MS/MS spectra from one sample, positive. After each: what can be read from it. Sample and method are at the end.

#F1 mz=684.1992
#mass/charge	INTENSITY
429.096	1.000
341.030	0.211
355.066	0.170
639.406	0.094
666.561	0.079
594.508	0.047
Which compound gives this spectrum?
Reads as siloxane background ion. This scan alone may not settle the call. Elutes at 14.5 min.

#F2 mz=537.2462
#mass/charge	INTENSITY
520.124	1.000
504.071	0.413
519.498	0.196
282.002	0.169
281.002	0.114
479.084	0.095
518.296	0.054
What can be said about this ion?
Reads as siloxane background ion. This scan alone may not settle the call. Elutes at 13.5 min.

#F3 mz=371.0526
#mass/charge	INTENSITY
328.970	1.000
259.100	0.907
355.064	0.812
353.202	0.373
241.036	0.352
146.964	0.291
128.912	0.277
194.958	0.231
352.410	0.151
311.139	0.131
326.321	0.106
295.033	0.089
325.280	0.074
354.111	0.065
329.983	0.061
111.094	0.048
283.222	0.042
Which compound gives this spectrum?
Reads as metal adduct ion. This scan alone may not settle the call. Elutes at 14.6 min.

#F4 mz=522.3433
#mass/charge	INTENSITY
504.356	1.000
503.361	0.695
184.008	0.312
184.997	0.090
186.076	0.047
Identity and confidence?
The ion is C26H51NO7P+. The selected precursor is its M+2 isotope peak. Elutes at 13.6 min.

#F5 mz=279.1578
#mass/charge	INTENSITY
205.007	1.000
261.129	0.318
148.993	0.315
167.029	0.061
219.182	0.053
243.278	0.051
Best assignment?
The ion is C16H23O4+. This scan alone may not settle the call. Much of the strong signal is not assigned to this ion. Elutes at 14.2 min.

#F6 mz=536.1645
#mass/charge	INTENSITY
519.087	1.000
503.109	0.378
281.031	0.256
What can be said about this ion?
Reads as siloxane background ion. This scan alone may not settle the call. Elutes at 14.0 min.

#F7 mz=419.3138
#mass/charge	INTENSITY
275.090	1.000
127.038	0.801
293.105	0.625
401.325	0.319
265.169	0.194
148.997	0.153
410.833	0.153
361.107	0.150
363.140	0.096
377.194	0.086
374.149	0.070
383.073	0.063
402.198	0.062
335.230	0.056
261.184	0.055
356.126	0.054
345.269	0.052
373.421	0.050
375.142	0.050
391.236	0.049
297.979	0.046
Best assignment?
Tentative composition C26H43O4+. Much of the strong signal is not assigned to this ion. Elutes at 14.4 min.

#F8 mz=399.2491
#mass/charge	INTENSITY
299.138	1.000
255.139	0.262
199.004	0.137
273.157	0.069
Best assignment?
The ion is C18H40O7P+. This scan alone may not settle the call. Much of the strong signal is not assigned to this ion. Elutes at 14.3 min.

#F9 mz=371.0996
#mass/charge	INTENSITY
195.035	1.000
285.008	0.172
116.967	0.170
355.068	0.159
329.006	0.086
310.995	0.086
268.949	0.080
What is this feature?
Reads as siloxane background ion. This scan alone may not settle the call. Elutes at 13.4 min.

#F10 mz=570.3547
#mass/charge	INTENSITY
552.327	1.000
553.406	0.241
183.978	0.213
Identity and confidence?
Tentative composition C30H53NO7P+. This scan alone may not settle the call. Much of the strong signal is not assigned to this ion. Elutes at 14.0 min.

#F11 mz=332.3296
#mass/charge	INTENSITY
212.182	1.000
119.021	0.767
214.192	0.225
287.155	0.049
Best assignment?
The ion is C23H42N+. This scan alone may not settle the call. Much of the strong signal is not assigned to this ion. Elutes at 14.5 min.

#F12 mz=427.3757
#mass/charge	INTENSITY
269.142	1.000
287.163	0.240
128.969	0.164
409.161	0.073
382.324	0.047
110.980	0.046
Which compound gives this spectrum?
The ion is C26H51O4+. This scan alone may not settle the call. Much of the strong signal is not assigned to this ion. Elutes at 14.6 min.

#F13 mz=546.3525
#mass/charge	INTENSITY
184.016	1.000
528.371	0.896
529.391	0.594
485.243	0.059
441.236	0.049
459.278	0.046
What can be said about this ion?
Tentative composition C28H53NO7P+. This scan alone may not settle the call. Much of the strong signal is not assigned to this ion. Elutes at 14.2 min.

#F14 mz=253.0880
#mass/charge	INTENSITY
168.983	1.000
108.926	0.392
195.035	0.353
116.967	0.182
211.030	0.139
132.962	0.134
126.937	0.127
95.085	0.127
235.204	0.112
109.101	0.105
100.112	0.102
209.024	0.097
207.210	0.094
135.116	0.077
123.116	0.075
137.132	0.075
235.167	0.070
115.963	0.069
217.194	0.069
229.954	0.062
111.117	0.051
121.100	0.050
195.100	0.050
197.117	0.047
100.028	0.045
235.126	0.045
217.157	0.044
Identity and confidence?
Low-mass fragments fit 135.116 C10H15+, 123.116 C9H15+, 121.100 C9H13+, 111.117 C8H15+, 109.101 C8H13+, 95.085 C7H11+. No confident formula. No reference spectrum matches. Elutes at 14.4 min.

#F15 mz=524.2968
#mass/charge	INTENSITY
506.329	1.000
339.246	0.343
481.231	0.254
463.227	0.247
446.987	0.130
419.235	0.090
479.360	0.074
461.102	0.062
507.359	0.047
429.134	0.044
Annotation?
The ion is C24H47NO9P+. This scan alone may not settle the call. Much of the strong signal is not assigned to this ion. Elutes at 14.1 min.

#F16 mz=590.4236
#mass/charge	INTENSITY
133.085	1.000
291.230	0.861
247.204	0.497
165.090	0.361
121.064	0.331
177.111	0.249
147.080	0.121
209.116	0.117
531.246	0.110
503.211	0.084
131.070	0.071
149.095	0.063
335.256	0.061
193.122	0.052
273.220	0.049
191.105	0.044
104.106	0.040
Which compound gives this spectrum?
Tentatively CCCCCCCCCc1ccc(OCCOCCOCCOCCOCCOCCOCCOCCO)cc1 or a related isomer (C31H56O9, [M+NH4]+). Class: Phenol ethers. Elutes at 13.9 min.
Candidates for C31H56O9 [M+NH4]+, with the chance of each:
CCCCCCCCCc1ccc(OCCOCCOCCOCCOCCOCCOCCOCCO)cc1, p=25%
CCCCCCC(C)(C)c1ccc(OCCOCCOCCOCCOCCOCCOCCOCCO)cc1, p=8%
CCCCC(CCCC)c1ccc(OCCOCCOCCOCCOCCOCCOCCOCCO)cc1, p=4%
CCC(C)CCC(CC)c1ccc(OCCOCCOCCOCCOCCOCCOCCOCCO)cc1, p=4%
none of these, p=59%
Assigned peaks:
121.064 C8H9O+
131.070 C6H11O3+
147.080 C10H11O+
149.095 C10H13O+
165.090 C10H13O2+
191.105 C12H15O2+
193.122 C12H17O2+
209.116 C12H17O3+
247.204 C17H27O+
273.220 C19H29O+
291.230 C19H31O2+

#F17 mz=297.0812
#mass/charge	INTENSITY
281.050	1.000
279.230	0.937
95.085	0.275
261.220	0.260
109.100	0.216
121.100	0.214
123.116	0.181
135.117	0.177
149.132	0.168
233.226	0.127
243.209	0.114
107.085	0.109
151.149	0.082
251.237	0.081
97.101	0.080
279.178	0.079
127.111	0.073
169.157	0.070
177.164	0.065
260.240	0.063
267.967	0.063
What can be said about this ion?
Low-mass fragments fit 95.085 C7H11+. No confident formula. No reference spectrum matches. Elutes at 13.8 min.

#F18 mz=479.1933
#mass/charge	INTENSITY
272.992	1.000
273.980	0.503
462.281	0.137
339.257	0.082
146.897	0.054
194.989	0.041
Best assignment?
Ion C21H37O8P2+, likely [M+H]+ of C21H36O8P2; structure open. This scan alone may not settle the call. Elutes at 13.6 min.
Candidates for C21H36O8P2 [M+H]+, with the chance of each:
COP(=O)(OC)OCC1(CO)COP(Oc2ccc(C(C)(C)C)cc2C(C)(C)C)OC1 (in silico), p=10%
none of these, p=90%
Assigned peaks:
272.992 C6H11O8P2+

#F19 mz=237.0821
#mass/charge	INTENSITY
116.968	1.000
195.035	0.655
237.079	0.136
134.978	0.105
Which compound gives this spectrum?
Likely calcium adduct ion: CaC8H21O3S+. Elutes at 13.7 min.

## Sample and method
Organism or sample type: Mus musculus
Acquired on: LTQ Orbitrap Velos Pro
Study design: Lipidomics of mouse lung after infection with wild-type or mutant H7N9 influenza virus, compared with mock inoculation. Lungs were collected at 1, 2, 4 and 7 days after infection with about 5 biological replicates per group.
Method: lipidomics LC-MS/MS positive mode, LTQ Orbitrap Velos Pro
Time: 2 days
Material: lung
Data set: Mouse lung lipidomics response to a wild type infectious clone of H7N9 Influenza virus and mutants
